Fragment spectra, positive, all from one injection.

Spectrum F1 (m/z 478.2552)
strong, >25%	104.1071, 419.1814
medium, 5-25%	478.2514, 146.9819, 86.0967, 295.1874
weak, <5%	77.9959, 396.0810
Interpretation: A weak lead: LPC 12:0;O, C20H42NO8P, [M+Na]+. RT 3.2 min.
Assigned peaks: 478.2514 = C20H42NNaO8P+ precursor | 419.1814 = C17H33NaO8P+ (loss of C3H9N) | 295.1874 = C15H28NaO4+ (loss of C5H14NO4P) | 146.9819 = C2H5NaO4P+ | 104.1071 = C5H14NO+ | 86.0967 = C5H12N+

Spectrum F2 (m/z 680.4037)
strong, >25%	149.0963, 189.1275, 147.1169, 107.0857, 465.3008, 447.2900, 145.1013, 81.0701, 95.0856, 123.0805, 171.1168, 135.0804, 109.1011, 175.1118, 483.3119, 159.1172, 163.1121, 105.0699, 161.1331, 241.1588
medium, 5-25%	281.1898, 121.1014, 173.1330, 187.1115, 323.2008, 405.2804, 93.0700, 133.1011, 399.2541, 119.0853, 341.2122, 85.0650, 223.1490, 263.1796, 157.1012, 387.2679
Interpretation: Likely formula C36H54O11 ([M+NH4]+, ion C36H58NO11+). Class: Steroids and steroid derivatives. RT 3.3 min.
Assigned peaks: 483.3119 = C30H43O5+ (loss of C6H15NO6) | 399.2541 = C25H35O4+ | 341.2122 = C22H29O3+ | 323.2008 = C22H27O2+ | 281.1898 = C20H25O+ | 263.1796 = C20H23+ | 241.1588 = C17H21O+ | 223.1490 = C17H19+ | 189.1275 = C13H17O+ | 187.1115 = C13H15O+ | 175.1118 = C12H15O+ | 173.1330 = C13H17+ | 171.1168 = C13H15+ | 163.1121 = C11H15O+ | 161.1331 = C12H17+ | 159.1172 = C12H15+ | 157.1012 = C12H13+ | 149.0963 = C10H13O+ | 147.1169 = C11H15+ | 145.1013 = C11H13+ | 135.0804 = C9H11O+ | 133.1011 = C10H13+ | 123.0805 = C8H11O+ | 121.1014 = C9H13+ | 119.0853 = C9H11+ | 109.1011 = C8H13+ | 107.0857 = C8H11+ | 105.0699 = C8H9+ | 95.0856 = C7H11+ | 93.0700 = C7H9+ | 85.0650 = C5H9O+ | 81.0701 = C6H9+

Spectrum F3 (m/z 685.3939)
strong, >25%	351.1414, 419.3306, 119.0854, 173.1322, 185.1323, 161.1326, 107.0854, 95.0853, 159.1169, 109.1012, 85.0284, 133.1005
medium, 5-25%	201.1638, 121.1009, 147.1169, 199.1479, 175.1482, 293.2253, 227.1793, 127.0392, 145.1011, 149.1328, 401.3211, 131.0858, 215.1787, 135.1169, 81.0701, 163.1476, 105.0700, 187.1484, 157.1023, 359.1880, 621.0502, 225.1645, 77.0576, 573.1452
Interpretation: Low-mass fragments fit 173.1322 C13H17+, 163.1476 C12H19+, 161.1326 C12H17+, 159.1169 C12H15+, 149.1328 C11H17+, 147.1169 C11H15+, 145.1011 C11H13+, 135.1169 C10H15+, 131.0858 C10H11+, 127.0392 C6H7O3+, 121.1009 C9H13+, 119.0854 C9H11+, 109.1012 C8H13+, 107.0854 C8H11+, 105.0700 C8H9+, 95.0853 C7H11+, 85.0284 C4H5O2+, 81.0701 C6H9+. Tentative formulas, best first: C32H62O13P+, score 0.29; C37H58NaO10+, score 0.09. RT 3.3 min.

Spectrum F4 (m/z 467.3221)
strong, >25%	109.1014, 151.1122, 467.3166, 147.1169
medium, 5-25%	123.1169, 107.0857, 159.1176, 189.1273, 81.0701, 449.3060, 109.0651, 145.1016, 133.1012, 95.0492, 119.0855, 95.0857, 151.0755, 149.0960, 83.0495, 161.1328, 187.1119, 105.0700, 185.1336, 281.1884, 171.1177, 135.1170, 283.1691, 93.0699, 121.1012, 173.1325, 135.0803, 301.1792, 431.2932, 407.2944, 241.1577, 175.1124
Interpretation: Tentative formulas, best first: C23H47O9+, score 0.76. Top candidate: [M+H]+ of C23H46O9. Under C23H47O9+: peaks explained: 189.1273 C13H17O+, 187.1119 C13H15O+, 185.1336 C14H17+, 175.1124 C12H15O+, 173.1325 C13H17+, 171.1177 C13H15+, 161.1328 C12H17+, 159.1176 C12H15+, 151.1122 C10H15O+, 151.0755 C9H11O2+, 149.0960 C10H13O+, 147.1169 C11H15+, 145.1016 C11H13+, 135.1170 C10H15+, 135.0803 C9H11O+, 133.1012 C10H13+, 123.1169 C9H15+, 121.1012 C9H13+, 119.0855 C9H11+, 109.1014 C8H13+, 109.0651 C7H9O+, 107.0857 C8H11+, 105.0700 C8H9+, 95.0857 C7H11+, 95.0492 C6H7O+, 93.0699 C7H9+, 83.0495 C5H7O+, 81.0701 C6H9+. RT 3.4 min.

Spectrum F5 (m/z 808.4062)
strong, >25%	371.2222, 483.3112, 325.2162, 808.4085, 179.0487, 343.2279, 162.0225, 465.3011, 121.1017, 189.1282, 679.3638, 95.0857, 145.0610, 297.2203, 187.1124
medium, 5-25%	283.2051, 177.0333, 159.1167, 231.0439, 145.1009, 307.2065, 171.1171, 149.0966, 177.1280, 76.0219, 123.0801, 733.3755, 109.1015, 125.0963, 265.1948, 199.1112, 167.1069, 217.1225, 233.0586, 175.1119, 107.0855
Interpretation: Precursor loses C2H5NO2 to 733.3755, C5H7NO3 to 679.3638. Low-mass fragments fit 171.1171 C13H15+, 159.1167 C12H15+, 149.0966 C10H13O+, 145.1009 C11H13+, 145.0610 C5H9N2O3+, 125.0963 C8H13O+, 121.1017 C9H13+, 109.1015 C8H13+, 107.0855 C8H11+, 95.0857 C7H11+. RT 3.4 min.

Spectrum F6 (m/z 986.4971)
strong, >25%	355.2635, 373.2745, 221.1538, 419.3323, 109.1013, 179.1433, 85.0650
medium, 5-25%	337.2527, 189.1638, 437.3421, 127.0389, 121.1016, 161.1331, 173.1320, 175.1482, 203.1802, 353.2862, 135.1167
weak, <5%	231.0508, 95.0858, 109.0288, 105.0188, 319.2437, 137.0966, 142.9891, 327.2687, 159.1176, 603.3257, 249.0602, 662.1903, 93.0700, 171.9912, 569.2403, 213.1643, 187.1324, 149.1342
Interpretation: Likely formula C48H72O20 ([M+NH4]+, ion C48H76NO20+). RT 3.4 min.
Assigned peaks: 437.3421 = C30H45O2+ | 419.3323 = C30H43O+ | 373.2745 = C24H37O3+ | 355.2635 = C24H35O2+ | 337.2527 = C24H33O+ | 327.2687 = C23H35O+ | 319.2437 = C24H31+ | 249.0602 = C9H13O8+ | 231.0508 = C9H11O7+ | 221.1538 = C14H21O2+ | 203.1802 = C15H23+ | 189.1638 = C14H21+ | 179.1433 = C12H19O+ | 175.1482 = C13H19+ | 173.1320 = C13H17+ | 161.1331 = C12H17+ | 159.1176 = C12H15+ | 137.0966 = C9H13O+ | 135.1167 = C10H15+ | 127.0389 = C6H7O3+ | 121.1016 = C9H13+ | 109.1013 = C8H13+ | 109.0288 = C6H5O2+ | 105.0188 = C3H5O4+ | 95.0858 = C7H11+ | 85.0650 = C5H9O+

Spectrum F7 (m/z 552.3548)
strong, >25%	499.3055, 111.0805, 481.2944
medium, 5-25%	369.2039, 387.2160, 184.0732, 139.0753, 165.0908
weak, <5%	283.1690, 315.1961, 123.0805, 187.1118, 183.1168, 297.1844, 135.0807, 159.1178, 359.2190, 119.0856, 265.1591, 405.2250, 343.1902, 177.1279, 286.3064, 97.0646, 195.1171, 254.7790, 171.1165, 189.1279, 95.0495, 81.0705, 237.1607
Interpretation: Likely formula C30H46O8 ([M+NH4]+, ion C30H50NO8+). Class: Steroids and steroid derivatives. RT 3.4 min.
Assigned peaks: 499.3055 = C30H43O6+ (loss of 2 H2O + NH3) | 481.2944 = C30H41O5+ (loss of H9NO3) | 315.1961 = C20H27O3+ | 283.1690 = C19H23O2+ | 184.0732 = C9H12O4+• | 165.0908 = C10H13O2+ | 139.0753 = C8H11O2+ | 111.0805 = C7H11O+

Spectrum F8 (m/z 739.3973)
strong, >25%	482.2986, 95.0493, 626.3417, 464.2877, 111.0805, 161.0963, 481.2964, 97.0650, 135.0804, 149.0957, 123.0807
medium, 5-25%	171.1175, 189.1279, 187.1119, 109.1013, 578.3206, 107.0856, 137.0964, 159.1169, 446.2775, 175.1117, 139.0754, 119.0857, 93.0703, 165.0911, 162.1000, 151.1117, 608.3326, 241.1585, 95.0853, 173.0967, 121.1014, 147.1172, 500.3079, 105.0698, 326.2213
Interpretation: Low-mass fragments fit 171.1175 C13H15+, 159.1169 C12H15+, 151.1117 C10H15O+, 147.1172 C11H15+, 137.0964 C9H13O+, 135.0804 C9H11O+, 123.0807 C8H11O+, 121.1014 C9H13+, 119.0857 C9H11+, 111.0805 C7H11O+, 109.1013 C8H13+, 107.0856 C8H11+, 105.0698 C8H9+, 97.0650 C6H9O+, 95.0853 C7H11+, 95.0493 C6H7O+, 93.0703 C7H9+. RT 3.4 min.

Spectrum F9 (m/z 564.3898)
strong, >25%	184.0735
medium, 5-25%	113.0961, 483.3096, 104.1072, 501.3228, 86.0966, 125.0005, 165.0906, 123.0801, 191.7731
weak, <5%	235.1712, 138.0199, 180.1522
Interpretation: Tentative formulas, best first: C32H54NO7+, score 0.82. Under C32H54NO7+: peaks explained: 501.3228 C30H45O6+, 483.3096 C30H43O5+, 165.0906 C10H13O2+, 123.0801 C8H11O+, 113.0961 C7H13O+, 104.1072 C5H14NO+, 86.0966 C5H12N+. RT 3.7 min.

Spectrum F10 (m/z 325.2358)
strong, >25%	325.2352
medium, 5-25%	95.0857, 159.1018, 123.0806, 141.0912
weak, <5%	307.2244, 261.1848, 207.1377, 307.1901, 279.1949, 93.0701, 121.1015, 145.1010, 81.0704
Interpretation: Precursor loses H2O to 307.2244. Low-mass fragments fit 159.1018 C8H15O3+, 141.0912 C8H13O2+, 123.0806 C8H11O+, 95.0857 C7H11+. Tentative formulas, best first: C17H34NaO4+, score 0.24. RT 3.9 min.

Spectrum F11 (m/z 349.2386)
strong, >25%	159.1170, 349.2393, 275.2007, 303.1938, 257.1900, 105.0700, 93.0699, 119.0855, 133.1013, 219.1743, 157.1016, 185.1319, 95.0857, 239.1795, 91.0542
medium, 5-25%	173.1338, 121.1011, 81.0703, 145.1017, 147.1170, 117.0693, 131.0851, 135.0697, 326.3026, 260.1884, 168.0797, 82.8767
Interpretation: Tentative composition C21H33O4+. This scan alone may not settle the call. RT 4.1 min.
Assigned peaks: 349.2393 = C21H33O4+ precursor | 275.2007 = C18H27O2+ (loss of C3H6O2) | 257.1900 = C18H25O+ (loss of C3H8O3) | 239.1795 = C18H23+ (loss of C3H10O4) | 219.1743 = C15H23O+ (loss of C6H10O3) | 185.1319 = C14H17+ (loss of C7H16O4) | 159.1170 = C12H15+ (loss of C9H18O4) | 157.1016 = C12H13+ (loss of C9H20O4) | 147.1170 = C11H15+ | 145.1017 = C11H13+ | 133.1013 = C10H13+ | 131.0851 = C10H11+ | 121.1011 = C9H13+ | 119.0855 = C9H11+ | 117.0693 = C9H9+ | 105.0700 = C8H9+ | 95.0857 = C7H11+ | 93.0699 = C7H9+ | 91.0542 = C7H7+ | 81.0703 = C6H9+

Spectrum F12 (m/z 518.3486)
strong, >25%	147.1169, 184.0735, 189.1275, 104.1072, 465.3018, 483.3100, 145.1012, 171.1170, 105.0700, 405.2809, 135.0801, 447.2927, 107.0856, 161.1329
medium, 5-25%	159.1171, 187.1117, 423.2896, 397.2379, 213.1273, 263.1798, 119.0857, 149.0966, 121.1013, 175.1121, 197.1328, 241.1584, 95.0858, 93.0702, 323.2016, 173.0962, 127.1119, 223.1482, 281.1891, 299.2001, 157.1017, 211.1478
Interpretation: Precursor loses H2O + NH3 to 483.3100. Tentative formulas, best first: C30H48NO6+, score 0.89. Under C30H48NO6+: peaks explained: 483.3100 C30H43O5+, 465.3018 C30H41O4+, 423.2896 C28H39O3+, 405.2809 C28H37O2+, 299.2001 C20H27O2+, 281.1891 C20H25O+, 263.1798 C20H23+, 241.1584 C17H21O+, 223.1482 C17H19+, 213.1273 C15H17O+, 211.1478 C16H19+, 197.1328 C15H17+, 189.1275 C13H17O+, 187.1117 C13H15O+, 175.1121 C12H15O+, 173.0962 C12H13O+, 171.1170 C13H15+, 161.1329 C12H17+, 159.1171 C12H15+, 157.1017 C12H13+, 149.0966 C10H13O+, 147.1169 C11H15+, 145.1012 C11H13+, 135.0801 C9H11O+, 127.1119 C8H15O+, 121.1013 C9H13+, 119.0857 C9H11+, 107.0856 C8H11+, 105.0700 C8H9+, 104.1072 C5H14NO+, 95.0858 C7H11+, 93.0702 C7H9+. RT 4.3 min.

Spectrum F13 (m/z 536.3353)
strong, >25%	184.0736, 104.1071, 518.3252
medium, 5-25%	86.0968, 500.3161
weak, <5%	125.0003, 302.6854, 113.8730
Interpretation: A weak lead: LPC 18:2;O, C26H50NO8P, [M+H]+. RT 4.3 min.
Assigned peaks: 518.3252 = C26H49NO7P+ (loss of H2O) | 500.3161 = C26H47NO6P+ (loss of 2 H2O) | 184.0736 = C5H15NO4P+ | 125.0003 = C2H6O4P+ | 104.1071 = C5H14NO+ | 86.0968 = C5H12N+

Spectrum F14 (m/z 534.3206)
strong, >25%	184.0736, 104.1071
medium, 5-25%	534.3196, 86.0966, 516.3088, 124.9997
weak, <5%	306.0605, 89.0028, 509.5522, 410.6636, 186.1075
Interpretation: Probably PC 18:2, C26H48NO8P, as [M+H]+. RT 4.3 min.
Assigned peaks: 534.3196 = C26H49NO8P+ precursor | 516.3088 = C26H47NO7P+ (loss of H2O) | 184.0736 = C5H15NO4P+ | 124.9997 = C2H6O4P+ | 104.1071 = C5H14NO+ | 86.0966 = C5H12N+

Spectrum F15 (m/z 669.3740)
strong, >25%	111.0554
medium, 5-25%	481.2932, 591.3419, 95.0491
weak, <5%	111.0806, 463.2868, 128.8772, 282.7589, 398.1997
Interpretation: Low-mass fragments fit 111.0554 C5H7N2O+, 95.0491 C6H7O+. RT 4.6 min.

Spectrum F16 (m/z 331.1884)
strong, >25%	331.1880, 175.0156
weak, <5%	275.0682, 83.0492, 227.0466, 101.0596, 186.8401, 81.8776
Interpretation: Composition C18H28NaO4+; not identified further. This ion alone may not settle the call. RT 4.7 min.

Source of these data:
Source: Cucumis melo and Bacillus subtilis
Mass spectrometer: Q Exactive
Preparation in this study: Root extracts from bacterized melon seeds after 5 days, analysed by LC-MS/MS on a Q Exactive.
Run details: time: 5 days; setting: root position: inicio; material: seed root
Data set: Bacterized roots 3
